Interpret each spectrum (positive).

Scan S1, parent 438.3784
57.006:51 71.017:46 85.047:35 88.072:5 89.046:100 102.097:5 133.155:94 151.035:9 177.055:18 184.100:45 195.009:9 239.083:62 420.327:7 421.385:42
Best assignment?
The ion is C23H52NO6+. This scan alone may not settle the call. Some main peaks are unassigned, so the spectrum may be mixed. Elutes at 16.0 min.

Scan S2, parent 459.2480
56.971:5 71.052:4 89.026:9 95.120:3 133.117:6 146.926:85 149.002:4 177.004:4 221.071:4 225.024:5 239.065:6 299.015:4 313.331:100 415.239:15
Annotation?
Reads as siloxane background ion. This scan alone may not settle the call. Elutes at 15.9 min.

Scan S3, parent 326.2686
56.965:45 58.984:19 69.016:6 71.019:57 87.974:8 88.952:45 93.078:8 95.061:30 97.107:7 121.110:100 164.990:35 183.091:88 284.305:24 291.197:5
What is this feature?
The ion is C19H36NO3+. This scan alone may not settle the call. Some main peaks are unassigned, so the spectrum may be mixed. Elutes at 15.9 min.

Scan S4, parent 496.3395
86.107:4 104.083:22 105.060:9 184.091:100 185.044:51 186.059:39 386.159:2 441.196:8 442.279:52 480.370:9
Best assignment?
Ion formula probably C24H51NO7P+. This scan alone may not settle the call. Some main peaks are unassigned, so the spectrum may be mixed. Elutes at 15.9 min.

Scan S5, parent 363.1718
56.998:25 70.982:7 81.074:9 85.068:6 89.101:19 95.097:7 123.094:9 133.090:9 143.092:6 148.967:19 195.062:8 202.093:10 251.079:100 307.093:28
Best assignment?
The ion is C20H28O4P+. This scan alone may not settle the call. Some main peaks are unassigned, so the spectrum may be mixed. Elutes at 15.8 min.

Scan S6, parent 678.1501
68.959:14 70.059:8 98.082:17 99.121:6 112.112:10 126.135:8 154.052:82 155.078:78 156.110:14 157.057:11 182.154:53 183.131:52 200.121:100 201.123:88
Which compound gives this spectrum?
Formula: undetermined. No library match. Elutes at 15.9 min.

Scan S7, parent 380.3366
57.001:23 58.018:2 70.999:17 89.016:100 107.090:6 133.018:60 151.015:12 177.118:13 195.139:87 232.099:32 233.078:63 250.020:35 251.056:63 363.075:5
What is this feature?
The ion is C20H46NO5+. This scan alone may not settle the call. Some main peaks are unassigned, so the spectrum may be mixed. Elutes at 16.0 min.

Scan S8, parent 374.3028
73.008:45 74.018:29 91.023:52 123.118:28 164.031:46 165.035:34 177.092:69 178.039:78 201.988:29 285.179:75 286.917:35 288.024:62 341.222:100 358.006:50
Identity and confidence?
Ion formula probably C22H41NNaO2+. Another ion of the same compound would help confirm this. Elutes at 15.8 min.

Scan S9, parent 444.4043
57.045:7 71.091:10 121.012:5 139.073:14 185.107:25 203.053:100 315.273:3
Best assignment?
Ion formula probably C26H54NO4+. This scan alone may not settle the call. Some main peaks are unassigned, so the spectrum may be mixed. Elutes at 15.9 min.

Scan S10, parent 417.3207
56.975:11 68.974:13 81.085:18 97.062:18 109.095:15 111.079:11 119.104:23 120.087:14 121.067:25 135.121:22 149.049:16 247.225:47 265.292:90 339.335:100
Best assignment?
The ion is C23H45O6+. This scan alone may not settle the call. Some main peaks are unassigned, so the spectrum may be mixed. Elutes at 15.9 min.

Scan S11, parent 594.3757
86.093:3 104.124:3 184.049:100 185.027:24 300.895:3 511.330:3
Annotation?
The ion is C29H57NO9P+. Likely class: Glycerophospholipids. This scan alone may not settle the call. Elutes at 16.0 min.

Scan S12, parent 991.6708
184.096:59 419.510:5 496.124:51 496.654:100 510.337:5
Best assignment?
The ion is C48H101N2O14P2+. This scan alone may not settle the call. Elutes at 15.9 min.

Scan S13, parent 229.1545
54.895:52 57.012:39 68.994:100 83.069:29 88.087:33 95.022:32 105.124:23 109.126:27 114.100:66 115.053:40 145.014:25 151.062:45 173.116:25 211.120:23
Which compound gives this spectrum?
Ion formula probably C11H21N2O3+. This scan alone may not settle the call. Elutes at 15.9 min.

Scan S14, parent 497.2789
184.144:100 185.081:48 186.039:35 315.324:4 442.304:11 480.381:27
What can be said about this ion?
Ion formula probably C28H43NaO4P+. Another ion of the same compound would help confirm this. Elutes at 15.9 min.

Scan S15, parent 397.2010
56.944:4 69.032:5 81.026:4 83.064:5 85.079:4 95.044:7 97.061:3 109.075:3 111.051:4 113.072:4 119.085:100[C9H11+] 121.056:4 133.149:11 135.091:7
Identity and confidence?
Ion formula probably C24H29O5+. Elutes at 15.8 min.

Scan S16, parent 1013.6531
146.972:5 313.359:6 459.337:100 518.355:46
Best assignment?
The ion is C48H100N2NaO14P2+. This scan alone may not settle the call. Elutes at 15.9 min.

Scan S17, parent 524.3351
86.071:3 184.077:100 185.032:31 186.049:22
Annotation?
The ion is C25H51NO8P+. This scan alone may not settle the call. Elutes at 15.9 min.

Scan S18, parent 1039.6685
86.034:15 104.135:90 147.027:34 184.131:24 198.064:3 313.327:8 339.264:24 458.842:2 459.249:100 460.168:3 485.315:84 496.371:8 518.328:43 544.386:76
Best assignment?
Tentatively the lipid LPC 18:2 (C26H50NO7P, [2M+H]+). Another ion of the same compound would help confirm this. Elutes at 15.9 min.

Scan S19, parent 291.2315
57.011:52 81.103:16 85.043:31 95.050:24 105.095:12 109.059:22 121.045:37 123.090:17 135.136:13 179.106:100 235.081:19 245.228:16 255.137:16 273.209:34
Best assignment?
Ion formula probably C19H31O2+. Some main peaks are unassigned, so the spectrum may be mixed. Elutes at 15.9 min.

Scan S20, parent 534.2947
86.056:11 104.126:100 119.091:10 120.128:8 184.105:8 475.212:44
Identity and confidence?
The ion is C24H50KNO7P+. This scan alone may not settle the call. Some main peaks are unassigned, so the spectrum may be mixed. Elutes at 15.9 min.

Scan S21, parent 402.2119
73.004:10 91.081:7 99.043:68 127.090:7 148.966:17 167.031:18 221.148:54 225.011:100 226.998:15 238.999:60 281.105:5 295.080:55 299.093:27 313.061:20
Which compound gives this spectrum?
Reads as siloxane background ion. This scan alone may not settle the call. Elutes at 16.0 min.

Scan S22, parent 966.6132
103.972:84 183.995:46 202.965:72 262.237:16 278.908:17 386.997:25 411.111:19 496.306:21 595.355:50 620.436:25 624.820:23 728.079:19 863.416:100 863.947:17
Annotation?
Ion formula probably C56H90NO8P2+. Another ion of the same compound would help confirm this. Elutes at 15.9 min.

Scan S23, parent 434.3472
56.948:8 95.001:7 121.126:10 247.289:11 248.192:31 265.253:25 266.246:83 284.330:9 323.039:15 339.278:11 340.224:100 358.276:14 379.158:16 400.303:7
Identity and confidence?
The ion is C23H48NO6+. This scan alone may not settle the call. Some main peaks are unassigned, so the spectrum may be mixed. Elutes at 15.9 min.

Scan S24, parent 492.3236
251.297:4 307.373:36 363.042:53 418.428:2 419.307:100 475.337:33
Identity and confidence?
Ion formula probably C28H47NO4P+. This scan alone may not settle the call. Some main peaks are unassigned, so the spectrum may be mixed. Elutes at 15.9 min.

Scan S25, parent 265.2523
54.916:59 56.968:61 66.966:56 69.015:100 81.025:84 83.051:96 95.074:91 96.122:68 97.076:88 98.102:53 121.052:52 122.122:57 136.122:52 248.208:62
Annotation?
Ion formula probably C18H33O+. Possibly formed in the source. Some main peaks are unassigned, so the spectrum may be mixed. Elutes at 15.9 min.

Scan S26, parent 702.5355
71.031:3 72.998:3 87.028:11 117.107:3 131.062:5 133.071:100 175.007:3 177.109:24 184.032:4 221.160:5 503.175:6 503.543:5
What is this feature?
The ion is C35H76NO12+. This scan alone may not settle the call. Elutes at 16.0 min.

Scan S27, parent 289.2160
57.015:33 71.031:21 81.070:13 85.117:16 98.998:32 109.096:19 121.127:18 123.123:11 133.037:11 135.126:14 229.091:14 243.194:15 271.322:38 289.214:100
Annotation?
Formula: undetermined. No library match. Elutes at 15.8 min.

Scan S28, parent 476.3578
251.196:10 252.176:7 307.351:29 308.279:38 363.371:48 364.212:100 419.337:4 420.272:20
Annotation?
Reads as siloxane background ion. This scan alone may not settle the call. Elutes at 15.9 min.

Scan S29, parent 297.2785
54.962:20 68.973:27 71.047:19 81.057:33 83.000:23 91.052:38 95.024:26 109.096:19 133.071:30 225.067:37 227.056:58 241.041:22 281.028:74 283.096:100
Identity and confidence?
Formula: undetermined. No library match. Elutes at 15.8 min.

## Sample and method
Sample origin: Homo sapiens
Acquired on: Orbitrap Eclipse
Sample: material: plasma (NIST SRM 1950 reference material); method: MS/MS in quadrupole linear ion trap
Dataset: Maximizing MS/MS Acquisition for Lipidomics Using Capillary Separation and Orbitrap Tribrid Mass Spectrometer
Tags: lipidomics, nanoLC, tribrid instrument
